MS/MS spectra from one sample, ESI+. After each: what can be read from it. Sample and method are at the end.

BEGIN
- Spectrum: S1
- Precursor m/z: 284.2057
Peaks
[57.0697, 0.34] <C4H9+>
[59.0490, 0.14] <C3H7O+>
[69.0696, 0.18] <C5H9+>
[73.0282, 0.28] <C3H5O2+>
[81.0696, 0.15] <C6H9+>
[83.0852, 0.14] <C6H11+>
[89.0593, 1.00] <C4H9O2+>
[95.0851, 0.15] <C7H11+>
[107.0849, 0.15] <C8H11+>
[109.1008, 0.15] <C8H13+>
[121.1008, 0.14] <C9H13+>
[125.0956, 0.20] <C8H13O+>
[133.0855, 0.84] <C6H13O3+>
[149.0957, 0.14] <C10H13O+>
[207.1373, 0.22]
[239.1481, 0.76] <C10H23O6+ (C2H7N lost)>
[249.1471, 0.16]
[262.0737, 0.32]
END
Best ion formula, uncertain: C12H30NO6+. This spectrum alone may not be enough to confirm it. Confidence 0.74. Retention time: 18.0 min.
Structure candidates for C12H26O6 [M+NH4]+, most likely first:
- 3,6,9,12,15-Pentaoxaheptadecan-1-ol, CCOCCOCCOCCOCCOCCO (0.34)
- none of these (0.66)

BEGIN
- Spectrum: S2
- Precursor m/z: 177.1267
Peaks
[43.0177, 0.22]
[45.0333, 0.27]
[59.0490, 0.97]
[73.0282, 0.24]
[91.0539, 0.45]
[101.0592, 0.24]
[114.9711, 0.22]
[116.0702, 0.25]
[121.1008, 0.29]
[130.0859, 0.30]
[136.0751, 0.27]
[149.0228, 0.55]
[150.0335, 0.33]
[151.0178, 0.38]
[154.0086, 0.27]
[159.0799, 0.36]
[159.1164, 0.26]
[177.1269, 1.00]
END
Ion C12H17O+, likely [M+H]+ of C12H16O; structure open. Retention time: 18.0 min.

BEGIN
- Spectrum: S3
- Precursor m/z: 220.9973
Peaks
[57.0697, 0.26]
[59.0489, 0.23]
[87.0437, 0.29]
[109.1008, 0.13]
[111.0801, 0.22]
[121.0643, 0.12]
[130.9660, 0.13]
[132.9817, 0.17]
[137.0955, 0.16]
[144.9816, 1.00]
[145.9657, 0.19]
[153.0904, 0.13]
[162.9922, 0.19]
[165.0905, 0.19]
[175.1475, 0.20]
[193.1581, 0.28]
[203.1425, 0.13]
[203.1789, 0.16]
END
Mass differences fit C2H5NO2 to 145.9657. No formula scored well. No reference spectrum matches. Retention time: 18.0 min.

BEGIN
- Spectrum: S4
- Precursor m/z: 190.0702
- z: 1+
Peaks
[57.0696, 0.04]
[59.0489, 0.17] <C3H7O+>
[73.0281, 1.00] <C3H5O2+>
[73.0645, 0.09] <C4H9O+>
[84.9594, 0.04]
[117.9582, 0.05]
[118.9660, 0.17]
[133.1006, 0.04]
[135.9448, 0.08]
[144.0650, 0.73] <C6H10NO3+ (CH2O2 lost)>
[145.1006, 0.05]
[145.9529, 0.05]
[153.9552, 0.05]
[162.9557, 0.23]
[163.9637, 0.06]
[167.0548, 0.05]
[179.9821, 0.06]
[180.9662, 0.12]
END
Ion C7H12NO5+, likely [M+H]+ of C7H11NO5; structure open. Confidence 0.88. Retention time: 18.0 min.

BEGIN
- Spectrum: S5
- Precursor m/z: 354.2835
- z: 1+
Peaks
[57.0334, 0.04] <C3H5O+>
[59.0490, 0.60] <C3H7O+>
[73.0281, 0.09] <C3H5O2+>
[87.0437, 1.00] <C4H7O2+>
[88.0471, 0.03]
[89.0592, 0.06] <C4H9O2+>
[101.0593, 0.09] <C5H9O2+>
[117.0906, 0.23] <C6H13O2+>
[175.1324, 0.04]
[285.0090, 0.04]
[291.1623, 0.03]
[308.8990, 0.05]
[309.1731, 0.15]
[327.1831, 0.04]
END
Ion C17H40NO6+, likely [M+NH4]+ of C17H36O6; structure open. Likely class: Organooxygen compounds. Confidence 0.82. Retention time: 18.0 min.
Structure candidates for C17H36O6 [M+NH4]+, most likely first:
- CCOCC(C)OCC(C)OCC(C)OCC(C)OCC(C)O (0.10)
- CCOC(C)COC(C)COC(C)COC(C)COC(C)CO (0.04)
- none of these (0.86)

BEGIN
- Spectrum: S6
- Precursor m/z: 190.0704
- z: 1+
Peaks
[57.0696, 0.04]
[59.0489, 0.20] <C3H7O+>
[73.0281, 1.00] <C3H5O2+>
[73.0645, 0.09] <C4H9O+>
[84.9594, 0.05]
[117.9581, 0.04]
[118.9659, 0.18]
[133.1006, 0.05]
[135.9449, 0.07]
[144.0650, 0.74] <C6H10NO3+ (CH2O2 lost)>
[145.1006, 0.05]
[145.9530, 0.06]
[153.9553, 0.06]
[162.9556, 0.24]
[163.9637, 0.05]
[167.0548, 0.05]
[179.9821, 0.05]
[180.9660, 0.10]
END
Ion C7H12NO5+, likely [M+H]+ of C7H11NO5; structure open. Confidence 0.88. Retention time: 18.0 min.

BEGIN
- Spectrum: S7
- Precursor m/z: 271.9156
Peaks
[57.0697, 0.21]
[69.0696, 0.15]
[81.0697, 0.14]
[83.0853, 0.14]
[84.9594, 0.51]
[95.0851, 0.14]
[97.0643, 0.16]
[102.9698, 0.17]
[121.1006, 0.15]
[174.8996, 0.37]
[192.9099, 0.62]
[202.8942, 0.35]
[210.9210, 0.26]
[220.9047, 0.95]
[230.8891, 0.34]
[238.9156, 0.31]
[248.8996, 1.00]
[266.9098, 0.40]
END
Low-mass fragments fit 69.0696 C5H9+, 57.0697 C4H9+. No formula scored well. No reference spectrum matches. Retention time: 18.0 min.

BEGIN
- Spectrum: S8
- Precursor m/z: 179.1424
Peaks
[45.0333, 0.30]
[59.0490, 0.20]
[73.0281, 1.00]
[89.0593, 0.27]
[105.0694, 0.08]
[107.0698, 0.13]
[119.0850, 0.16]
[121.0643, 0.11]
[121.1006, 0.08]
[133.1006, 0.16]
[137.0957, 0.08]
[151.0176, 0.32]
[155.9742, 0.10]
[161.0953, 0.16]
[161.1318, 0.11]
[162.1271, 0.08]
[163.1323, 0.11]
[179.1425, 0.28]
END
Best ion formula, uncertain: C12H19O+. This spectrum alone may not be enough to confirm it. Retention time: 18.0 min.

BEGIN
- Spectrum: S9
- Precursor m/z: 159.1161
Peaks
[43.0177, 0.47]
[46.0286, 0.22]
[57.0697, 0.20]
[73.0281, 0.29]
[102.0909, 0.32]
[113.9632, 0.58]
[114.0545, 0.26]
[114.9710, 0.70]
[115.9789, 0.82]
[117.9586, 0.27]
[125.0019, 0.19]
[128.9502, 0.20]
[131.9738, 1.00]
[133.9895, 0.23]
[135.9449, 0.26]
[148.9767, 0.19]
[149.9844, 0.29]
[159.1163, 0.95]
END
Ion formula C12H15+; adduct and structure open. Another ion of the same compound would help confirm this. Much of the strong signal is not assigned to this ion. Retention time: 18.0 min.

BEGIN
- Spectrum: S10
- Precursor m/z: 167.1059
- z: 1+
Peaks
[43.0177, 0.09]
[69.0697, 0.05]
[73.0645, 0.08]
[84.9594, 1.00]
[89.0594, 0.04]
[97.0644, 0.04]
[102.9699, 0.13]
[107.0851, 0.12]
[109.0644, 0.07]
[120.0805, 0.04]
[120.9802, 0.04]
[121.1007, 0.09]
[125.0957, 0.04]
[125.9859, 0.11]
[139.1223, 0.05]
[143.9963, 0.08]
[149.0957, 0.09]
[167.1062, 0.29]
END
Ion C10H15O2+, likely [M+H]+ of C10H14O2; structure open. Much of the strong signal is not assigned to this ion. Retention time: 18.0 min.

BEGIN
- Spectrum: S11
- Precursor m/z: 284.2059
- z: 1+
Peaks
[57.0697, 0.34] <C4H9+>
[69.0696, 0.18] <C5H9+>
[71.0489, 0.18] <C4H7O+>
[73.0281, 0.31] <C3H5O2+>
[81.0695, 0.15] <C6H9+>
[89.0593, 1.00] <C4H9O2+>
[95.0852, 0.16] <C7H11+>
[107.0850, 0.14] <C8H11+>
[109.1008, 0.31] <C8H13+>
[123.1161, 0.15] <C9H15+>
[125.0956, 0.22] <C8H13O+>
[133.0854, 0.88] <C6H13O3+>
[143.1063, 0.18] <C8H15O2+>
[207.1373, 0.23]
[239.1481, 0.72] <C10H23O6+ (C2H7N lost)>
[244.0622, 0.18]
[249.1475, 0.20]
[262.0739, 0.40]
END
Best ion formula, uncertain: C12H30NO6+. This spectrum alone may not be enough to confirm it. Confidence 0.61. Retention time: 18.0 min.
Structure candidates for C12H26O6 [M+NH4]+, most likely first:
- 3,6,9,12,15-Pentaoxaheptadecan-1-ol, CCOCCOCCOCCOCCOCCO (0.29)
- none of these (0.71)

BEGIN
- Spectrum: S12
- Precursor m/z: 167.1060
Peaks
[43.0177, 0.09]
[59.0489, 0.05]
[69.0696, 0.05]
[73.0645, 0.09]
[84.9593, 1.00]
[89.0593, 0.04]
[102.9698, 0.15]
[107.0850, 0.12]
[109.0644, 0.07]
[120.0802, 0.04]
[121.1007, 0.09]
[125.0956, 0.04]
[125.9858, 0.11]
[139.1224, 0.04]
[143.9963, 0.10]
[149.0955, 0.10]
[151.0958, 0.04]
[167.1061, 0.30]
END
Ion C10H15O2+, likely [M+H]+ of C10H14O2; structure open. Much of the strong signal is not assigned to this ion. Retention time: 18.0 min.

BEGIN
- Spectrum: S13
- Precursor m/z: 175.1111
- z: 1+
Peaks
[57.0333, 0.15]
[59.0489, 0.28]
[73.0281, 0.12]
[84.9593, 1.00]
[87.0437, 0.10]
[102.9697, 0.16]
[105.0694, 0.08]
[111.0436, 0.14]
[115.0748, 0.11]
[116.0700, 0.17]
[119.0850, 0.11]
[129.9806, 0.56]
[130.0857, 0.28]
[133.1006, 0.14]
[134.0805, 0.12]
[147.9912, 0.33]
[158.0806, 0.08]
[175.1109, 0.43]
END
Ion formula C12H15O+; adduct and structure open. Another ion of the same compound would help confirm this. Much of the strong signal is not assigned to this ion. Retention time: 18.0 min.

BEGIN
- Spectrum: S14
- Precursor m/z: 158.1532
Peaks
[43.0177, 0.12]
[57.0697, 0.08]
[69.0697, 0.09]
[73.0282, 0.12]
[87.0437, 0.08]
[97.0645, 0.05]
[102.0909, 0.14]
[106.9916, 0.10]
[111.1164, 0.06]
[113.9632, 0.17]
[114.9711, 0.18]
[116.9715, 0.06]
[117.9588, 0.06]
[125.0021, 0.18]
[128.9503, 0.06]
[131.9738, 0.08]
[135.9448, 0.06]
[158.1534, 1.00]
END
Ion C9H20NO+, likely [M+H]+ of C9H19NO; structure open. Retention time: 17.9 min.

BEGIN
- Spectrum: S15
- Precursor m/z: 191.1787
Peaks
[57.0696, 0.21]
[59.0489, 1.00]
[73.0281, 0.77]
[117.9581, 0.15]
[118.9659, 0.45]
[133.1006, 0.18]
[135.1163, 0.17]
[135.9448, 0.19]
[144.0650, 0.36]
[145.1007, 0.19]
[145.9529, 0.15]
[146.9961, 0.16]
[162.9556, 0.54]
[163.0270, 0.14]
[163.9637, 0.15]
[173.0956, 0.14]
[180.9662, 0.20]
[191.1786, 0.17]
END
Best ion formula, uncertain: C14H23+. This spectrum alone may not be enough to confirm it. Much of the strong signal is not assigned to this ion. Retention time: 18.0 min.

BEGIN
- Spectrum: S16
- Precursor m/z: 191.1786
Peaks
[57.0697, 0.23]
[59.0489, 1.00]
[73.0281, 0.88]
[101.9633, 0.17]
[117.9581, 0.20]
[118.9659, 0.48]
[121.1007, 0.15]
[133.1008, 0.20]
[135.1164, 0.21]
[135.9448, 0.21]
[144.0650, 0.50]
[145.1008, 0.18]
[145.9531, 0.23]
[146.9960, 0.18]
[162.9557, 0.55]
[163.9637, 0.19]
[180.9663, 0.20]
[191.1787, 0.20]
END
Best ion formula, uncertain: C14H23+. This spectrum alone may not be enough to confirm it. Much of the strong signal is not assigned to this ion. Retention time: 18.0 min.

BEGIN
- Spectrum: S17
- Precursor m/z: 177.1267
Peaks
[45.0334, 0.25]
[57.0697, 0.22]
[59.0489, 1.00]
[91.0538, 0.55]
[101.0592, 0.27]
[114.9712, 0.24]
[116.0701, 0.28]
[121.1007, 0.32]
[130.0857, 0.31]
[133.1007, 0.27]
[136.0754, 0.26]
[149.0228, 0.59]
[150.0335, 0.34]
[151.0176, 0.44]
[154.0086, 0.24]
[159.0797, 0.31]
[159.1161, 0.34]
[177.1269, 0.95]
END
Ion C12H17O+, likely [M+H]+ of C12H16O; structure open. Retention time: 18.0 min.

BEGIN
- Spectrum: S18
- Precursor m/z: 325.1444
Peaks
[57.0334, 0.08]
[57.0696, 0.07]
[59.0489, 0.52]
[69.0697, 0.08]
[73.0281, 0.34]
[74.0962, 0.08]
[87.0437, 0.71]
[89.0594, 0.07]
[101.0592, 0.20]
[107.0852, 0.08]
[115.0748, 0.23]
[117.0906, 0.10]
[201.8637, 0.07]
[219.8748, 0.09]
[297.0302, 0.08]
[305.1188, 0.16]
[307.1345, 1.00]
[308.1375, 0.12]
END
Mass differences fit H2O to 307.1345. Low-mass fragments fit 117.0906 C6H13O2+, 115.0748 C6H11O2+, 107.0852 C8H11+, 101.0592 C5H9O2+, 89.0594 C4H9O2+, 87.0437 C4H7O2+, 74.0962 C4H12N+, 73.0281 C3H5O2+, 69.0697 C5H9+, 59.0489 C3H7O+, 57.0696 C4H9+, 57.0334 C3H5O+. No formula scored well. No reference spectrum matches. Retention time: 18.0 min.

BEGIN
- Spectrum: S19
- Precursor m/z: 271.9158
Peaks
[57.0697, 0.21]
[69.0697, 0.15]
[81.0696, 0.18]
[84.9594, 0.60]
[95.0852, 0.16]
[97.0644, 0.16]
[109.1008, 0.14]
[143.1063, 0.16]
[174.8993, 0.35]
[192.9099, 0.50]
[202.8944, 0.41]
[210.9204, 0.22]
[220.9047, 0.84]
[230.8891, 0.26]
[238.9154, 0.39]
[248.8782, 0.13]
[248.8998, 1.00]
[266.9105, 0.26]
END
Low-mass fragments fit 69.0697 C5H9+, 57.0697 C4H9+. No formula scored well. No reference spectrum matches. Retention time: 18.0 min.

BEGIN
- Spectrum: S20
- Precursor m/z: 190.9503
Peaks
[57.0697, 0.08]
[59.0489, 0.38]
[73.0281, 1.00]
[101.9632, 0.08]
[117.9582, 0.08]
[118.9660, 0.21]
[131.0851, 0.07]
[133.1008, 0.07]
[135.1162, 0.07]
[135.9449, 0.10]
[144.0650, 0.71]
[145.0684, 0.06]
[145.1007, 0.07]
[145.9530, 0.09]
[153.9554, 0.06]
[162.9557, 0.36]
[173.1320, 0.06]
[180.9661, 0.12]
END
Mass differences fit CO to 162.9557. No formula scored well. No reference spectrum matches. Retention time: 17.9 min.

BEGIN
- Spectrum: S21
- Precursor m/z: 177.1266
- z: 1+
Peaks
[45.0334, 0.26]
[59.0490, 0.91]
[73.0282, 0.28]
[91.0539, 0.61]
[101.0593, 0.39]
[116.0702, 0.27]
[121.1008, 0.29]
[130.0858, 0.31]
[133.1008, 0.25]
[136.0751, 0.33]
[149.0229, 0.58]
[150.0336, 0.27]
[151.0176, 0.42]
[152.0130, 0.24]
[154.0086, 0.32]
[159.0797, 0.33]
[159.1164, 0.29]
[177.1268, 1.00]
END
Ion C12H17O+, likely [M+H]+ of C12H16O; structure open. Retention time: 18.0 min.

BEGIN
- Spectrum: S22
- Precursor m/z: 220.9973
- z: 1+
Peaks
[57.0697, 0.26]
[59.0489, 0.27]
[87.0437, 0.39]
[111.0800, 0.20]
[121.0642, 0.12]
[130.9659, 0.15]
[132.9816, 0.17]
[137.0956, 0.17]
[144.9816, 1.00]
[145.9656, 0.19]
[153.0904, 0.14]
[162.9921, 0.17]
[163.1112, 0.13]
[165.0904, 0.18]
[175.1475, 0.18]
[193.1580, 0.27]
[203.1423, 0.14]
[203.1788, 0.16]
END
Mass differences fit C2H5NO2 to 145.9656. No formula scored well. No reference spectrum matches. Retention time: 18.0 min.

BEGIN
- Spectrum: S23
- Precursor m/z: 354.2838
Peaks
[57.0333, 0.04] <C3H5O+>
[57.0697, 0.03]
[59.0489, 0.70] <C3H7O+>
[73.0282, 0.10] <C3H5O2+>
[87.0437, 1.00] <C4H7O2+>
[88.0472, 0.04]
[89.0593, 0.06] <C4H9O2+>
[101.0592, 0.10] <C5H9O2+>
[109.1005, 0.04]
[117.0905, 0.23] <C6H13O2+>
[143.1061, 0.03]
[175.1324, 0.06] <C9H19O3+>
[285.0087, 0.05]
[291.1619, 0.04]
[308.8996, 0.06]
[309.1721, 0.12]
[309.2266, 0.03]
END
Ion C17H40NO6+, likely [M+NH4]+ of C17H36O6; structure open. Likely class: Organooxygen compounds. Confidence 0.82. Retention time: 18.0 min.
Structure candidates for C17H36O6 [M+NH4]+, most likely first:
- CCOCC(C)OCC(C)OCC(C)OCC(C)OCC(C)O (0.10)
- CCOC(C)COC(C)COC(C)COC(C)COC(C)CO (0.04)
- none of these (0.86)

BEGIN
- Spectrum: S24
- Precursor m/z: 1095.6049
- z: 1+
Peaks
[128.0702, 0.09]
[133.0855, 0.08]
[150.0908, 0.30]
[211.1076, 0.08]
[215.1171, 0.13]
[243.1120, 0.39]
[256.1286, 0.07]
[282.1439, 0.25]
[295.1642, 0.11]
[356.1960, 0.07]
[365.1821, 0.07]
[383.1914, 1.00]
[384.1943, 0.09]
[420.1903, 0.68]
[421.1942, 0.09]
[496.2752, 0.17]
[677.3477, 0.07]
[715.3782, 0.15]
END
Low-mass fragments fit 150.0908 C9H12NO+, 133.0855 C6H13O3+, 128.0702 C6H10NO2+. No formula scored well. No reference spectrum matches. Retention time: 18.0 min.

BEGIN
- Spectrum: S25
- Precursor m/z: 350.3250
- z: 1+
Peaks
[57.0697, 0.16] <C4H9+>
[59.0490, 0.10] <C3H7O+>
[71.0852, 0.18] <C5H11+>
[73.0282, 0.05] <C3H5O2+>
[74.0962, 0.03]
[85.1008, 0.12] <C6H13+>
[87.0437, 0.24] <C4H7O2+>
[89.0593, 0.23]
[101.0592, 1.00] <C5H9O2+>
[133.0856, 0.07]
[151.0958, 0.19] <C6H15O4+>
[199.1684, 0.04]
[227.1998, 0.57]
[228.2033, 0.05]
[249.0406, 0.03]
[309.1726, 0.03]
END
Ion C19H44NO4+, likely [M+NH4]+ of C19H40O4; structure open. Likely class: Organooxygen compounds. Confidence 0.88. Retention time: 18.0 min.
Structure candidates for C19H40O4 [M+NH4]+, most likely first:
- 2-[2-(2-tridecoxyethoxy)ethoxy]ethanol, CCCCCCCCCCCCCOCCOCCOCCO (0.45)
- 2-[2-[2-(11-methyldodecoxy)ethoxy]ethoxy]ethanol, CC(C)CCCCCCCCCCOCCOCCOCCO (0.05)
- none of these (0.50)

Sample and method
Source: Archangium primigenium
Instrument: Orbitrap Fusion
Sample metadata: method: Orbitrap Fusion
Project: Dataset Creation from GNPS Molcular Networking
